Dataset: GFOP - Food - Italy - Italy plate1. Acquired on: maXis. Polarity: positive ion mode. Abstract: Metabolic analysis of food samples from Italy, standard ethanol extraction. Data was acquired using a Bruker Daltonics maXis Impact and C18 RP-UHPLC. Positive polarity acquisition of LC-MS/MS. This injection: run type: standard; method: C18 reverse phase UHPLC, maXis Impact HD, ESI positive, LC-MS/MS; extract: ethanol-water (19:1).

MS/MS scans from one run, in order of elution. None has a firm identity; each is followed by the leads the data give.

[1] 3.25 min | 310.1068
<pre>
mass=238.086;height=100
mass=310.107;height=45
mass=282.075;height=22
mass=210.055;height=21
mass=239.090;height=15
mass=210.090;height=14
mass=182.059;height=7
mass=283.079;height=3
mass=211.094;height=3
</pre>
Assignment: Ion formula probably C18H16NO4+. (p = 0.58).
Fragment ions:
  310.107: C18H16NO4+ precursor
  282.075: C16H12NO4+ (C2H4 lost)
  238.086: C15H12NO2+ (C3H4O2 lost)
  210.090: C14H12NO+
  210.055: C13H8NO2+
  182.059: C12H8NO+

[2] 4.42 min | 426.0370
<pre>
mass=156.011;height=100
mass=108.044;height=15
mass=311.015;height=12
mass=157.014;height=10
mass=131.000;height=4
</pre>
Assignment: Ion C15H16N5O4S3+, likely [M+H]+ of C15H15N5O4S3; structure open. (p = 0.85).
Possible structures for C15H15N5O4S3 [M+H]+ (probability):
  Cc1nnc(NS(=O)(=O)c2ccc(NS(=O)(=O)c3ccc(N)cc3)cc2)s1 (in silico) (0.23)
  none of these (0.77)
Fragment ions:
  311.015: C12H11N2O4S2+
  156.011: C6H6NO2S+
  108.044: C6H6NO+

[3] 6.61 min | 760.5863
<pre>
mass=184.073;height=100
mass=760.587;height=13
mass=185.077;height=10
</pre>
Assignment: Ion C42H83NO8P+, likely [M+H]+ of C42H82NO8P; structure open. Class: Glycerophospholipids. (p = 0.93).
Fragment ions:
  760.587: C42H83NO8P+ precursor
  184.073: C5H15NO4P+

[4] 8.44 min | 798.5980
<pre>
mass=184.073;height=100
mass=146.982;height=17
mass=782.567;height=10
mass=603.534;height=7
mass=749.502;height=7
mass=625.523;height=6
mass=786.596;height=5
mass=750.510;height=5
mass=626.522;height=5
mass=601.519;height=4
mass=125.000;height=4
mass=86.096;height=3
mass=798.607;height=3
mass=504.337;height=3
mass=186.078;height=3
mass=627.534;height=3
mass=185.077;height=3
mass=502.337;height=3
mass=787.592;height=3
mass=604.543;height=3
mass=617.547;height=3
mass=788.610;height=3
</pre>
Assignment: Ion C45H85NO8P+, likely [M+H]+ of C45H84NO8P; structure open. Class: Glycerophospholipids. (p = 0.98).
Fragment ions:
  798.607: C45H85NO8P+ precursor
  782.567: C44H81NO8P+ (CH4 lost)
  626.522: C37H73NO4P+
  603.534: C39H71O4+
  601.519: C39H69O4+
  184.073: C5H15NO4P+
  125.000: C2H6O4P+

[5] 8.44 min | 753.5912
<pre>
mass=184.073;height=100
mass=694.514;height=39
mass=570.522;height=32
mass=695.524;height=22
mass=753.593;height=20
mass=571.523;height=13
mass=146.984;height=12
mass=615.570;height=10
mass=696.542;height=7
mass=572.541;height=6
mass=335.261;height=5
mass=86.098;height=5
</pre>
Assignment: Ion formula probably C41H83N2NaO6P+. Class: Sphingolipids. (p = 0.81).
Fragment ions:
  753.593: C41H83N2NaO6P+ precursor
  694.514: C38H74NNaO6P+ (C3H9N lost)
  572.541: C38H70NO2+
  146.984: C4H4O4P+

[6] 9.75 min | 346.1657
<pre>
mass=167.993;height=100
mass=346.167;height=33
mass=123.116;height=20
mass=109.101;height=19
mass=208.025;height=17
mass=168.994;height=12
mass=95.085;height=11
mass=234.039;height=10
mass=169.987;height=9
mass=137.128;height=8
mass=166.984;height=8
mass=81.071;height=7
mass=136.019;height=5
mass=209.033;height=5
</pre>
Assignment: Ion formula probably C19H24NO5+. The call may need more than this one scan. (p = 0.63).
Fragment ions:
  346.167: C19H24NO5+ precursor
  234.039: C11H8NO5+
  123.116: C9H15+
  109.101: C8H13+
  95.085: C7H11+
  81.071: C6H9+

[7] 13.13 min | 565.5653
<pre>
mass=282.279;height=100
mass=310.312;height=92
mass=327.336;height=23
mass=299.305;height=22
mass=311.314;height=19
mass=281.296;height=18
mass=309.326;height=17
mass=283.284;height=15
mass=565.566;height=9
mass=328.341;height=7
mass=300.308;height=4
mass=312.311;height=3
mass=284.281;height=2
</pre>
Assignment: Tentatively N-[2-(hexadecanoylamino)ethyl]octadecanamide, CCCCCCCCCCCCCCCCCC(=O)NCCNC(=O)CCCCCCCCCCCCCCC or a related isomer (C36H72N2O2, [M+H]+). Class: Fatty Acyls. (p = 0.52).
Possible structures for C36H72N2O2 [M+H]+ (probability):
  N-[2-(hexadecanoylamino)ethyl]octadecanamide, CCCCCCCCCCCCCCCCCC(=O)NCCNC(=O)CCCCCCCCCCCCCCC (0.43)
  none of these (0.57)
Fragment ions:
  565.566: C36H73N2O2+ precursor
  327.336: C20H43N2O+
  310.312: C20H40NO+
  309.326: C20H41N2+
  299.305: C18H39N2O+
  282.279: C18H36NO+
  281.296: C18H37N2+
